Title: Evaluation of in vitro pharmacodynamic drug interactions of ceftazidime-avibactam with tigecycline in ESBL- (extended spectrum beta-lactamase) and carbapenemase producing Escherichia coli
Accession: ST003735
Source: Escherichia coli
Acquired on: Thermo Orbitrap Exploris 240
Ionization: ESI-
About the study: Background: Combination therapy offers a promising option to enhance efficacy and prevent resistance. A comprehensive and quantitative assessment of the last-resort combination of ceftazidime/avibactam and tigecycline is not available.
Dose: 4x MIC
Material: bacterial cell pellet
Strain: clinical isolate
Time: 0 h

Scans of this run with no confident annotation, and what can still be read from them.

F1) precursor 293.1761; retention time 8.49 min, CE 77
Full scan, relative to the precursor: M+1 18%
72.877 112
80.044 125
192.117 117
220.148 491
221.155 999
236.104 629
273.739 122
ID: Ion formula C17H25O4-; adduct and structure open. A better scan would help confirm this. (p = 0.98).
Peaks:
220.148 = C14H20O2-•
221.155 = C14H21O2- (loss of C3H4O2)

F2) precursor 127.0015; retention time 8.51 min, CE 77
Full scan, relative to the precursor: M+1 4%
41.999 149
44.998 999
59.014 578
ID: Likely salt cluster ion: C3H4O4Na-. (p = 0.97)

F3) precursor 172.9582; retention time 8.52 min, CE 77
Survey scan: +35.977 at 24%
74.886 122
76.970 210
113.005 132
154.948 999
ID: Reads as inorganic or metal-containing ion. (p = 0.65)

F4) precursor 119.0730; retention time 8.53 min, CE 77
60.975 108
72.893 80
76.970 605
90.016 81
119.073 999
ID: Reads as inorganic or metal-containing ion. A better scan would help confirm this. (p = 0.78) The spectrum may be mixed.

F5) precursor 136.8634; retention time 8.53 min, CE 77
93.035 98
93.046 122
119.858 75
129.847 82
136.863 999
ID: Reads as inorganic or metal-containing ion. A better scan would help confirm this. (p = 0.75) The spectrum may be mixed.

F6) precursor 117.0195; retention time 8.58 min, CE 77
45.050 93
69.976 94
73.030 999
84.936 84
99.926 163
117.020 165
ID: Tentatively Methylmalonic acid, CC(C(=O)O)C(=O)O or a related isomer (C4H6O4, [M-H]-). (p = 0.52) The spectrum may be mixed.
Structure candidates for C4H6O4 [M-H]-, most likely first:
Methylmalonic acid, CC(C(=O)O)C(=O)O (0.41)
Succinic acid, O=C(O)CCC(=O)O (0.12)
2-hydroxy-3-oxobutanoic acid, CC(=O)C(O)C(=O)O (0.03)
none of these (0.44)
Peaks:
73.030 = C3H5O2- (loss of CO2)
117.020 = C4H5O4- precursor

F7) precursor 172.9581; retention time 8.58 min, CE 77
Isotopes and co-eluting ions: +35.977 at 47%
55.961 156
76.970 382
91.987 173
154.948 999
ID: Tentative composition C2H5O5S2-. A better scan would help confirm this. (p = 0.87).
Peaks:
76.970 = CHO2S- (loss of CH4O3S)
154.948 = C2H3O4S2- (loss of H2O)

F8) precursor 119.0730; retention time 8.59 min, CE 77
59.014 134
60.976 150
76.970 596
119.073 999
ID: Reads as inorganic or metal-containing ion. A better scan would help confirm this. (p = 0.78) The spectrum may be mixed.

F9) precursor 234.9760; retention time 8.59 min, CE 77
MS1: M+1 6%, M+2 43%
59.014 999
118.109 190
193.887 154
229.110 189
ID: Reads as inorganic or metal-containing ion. A better scan would help confirm this. (p = 0.78)

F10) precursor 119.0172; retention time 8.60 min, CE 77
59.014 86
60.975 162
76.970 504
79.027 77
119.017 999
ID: Tentative composition C4H7O2S-. A better scan would help confirm this. (p = 0.89) The spectrum may be mixed.
Structure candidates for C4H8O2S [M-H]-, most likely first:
3-(Methylthio)propionic acid, CSCCC(=O)O (0.23)
none of these (0.77)
Peaks:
59.014 = C2H3O2- (loss of C2H4S)
60.975 = CHOS- (loss of C3H6O)
76.970 = CHO2S- (loss of C3H6)
119.017 = C4H7O2S- precursor

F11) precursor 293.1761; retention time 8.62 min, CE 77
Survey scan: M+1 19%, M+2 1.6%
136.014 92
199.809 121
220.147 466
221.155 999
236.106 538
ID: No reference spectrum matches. Ranked ion formulas (unconfirmed): C17H25O4- (score 0.90, explains 79%).

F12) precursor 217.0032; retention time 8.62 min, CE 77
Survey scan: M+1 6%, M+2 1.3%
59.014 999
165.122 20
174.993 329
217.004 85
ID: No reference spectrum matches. Formula: undetermined. Neutral losses: C2H2O to 174.993.

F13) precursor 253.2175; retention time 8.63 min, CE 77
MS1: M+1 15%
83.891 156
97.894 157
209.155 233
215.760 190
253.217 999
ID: Likely formula C16H30O2 ([M-H]-, ion C16H29O2-).

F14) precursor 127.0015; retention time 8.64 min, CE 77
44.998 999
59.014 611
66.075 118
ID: Likely salt cluster ion: C3H4O4Na-. A better scan would help confirm this. (p = 0.94)

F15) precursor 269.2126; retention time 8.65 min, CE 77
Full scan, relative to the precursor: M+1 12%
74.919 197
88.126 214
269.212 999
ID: Tentative composition C16H29O3-. A better scan would help confirm this.

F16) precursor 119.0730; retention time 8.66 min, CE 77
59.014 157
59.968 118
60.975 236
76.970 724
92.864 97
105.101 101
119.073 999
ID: Reads as inorganic or metal-containing ion. A better scan would help confirm this. (p = 0.78) The spectrum may be mixed.

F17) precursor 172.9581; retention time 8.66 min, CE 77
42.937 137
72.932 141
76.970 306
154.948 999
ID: Reads as inorganic or metal-containing ion. (p = 0.65) The spectrum may be mixed.

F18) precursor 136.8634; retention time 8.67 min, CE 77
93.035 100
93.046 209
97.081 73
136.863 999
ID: Reads as inorganic or metal-containing ion. A better scan would help confirm this. (p = 0.78) The spectrum may be mixed.

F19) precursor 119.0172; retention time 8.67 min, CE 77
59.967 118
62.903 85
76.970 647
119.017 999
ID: Tentative composition C4H7O2S-. (p = 0.54) The spectrum may be mixed.
Structure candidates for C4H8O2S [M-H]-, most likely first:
3-(Methylthio)propionic acid, CSCCC(=O)O (0.11)
none of these (0.89)
Peaks:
76.970 = CHO2S- (loss of C3H6)
119.017 = C4H7O2S- precursor
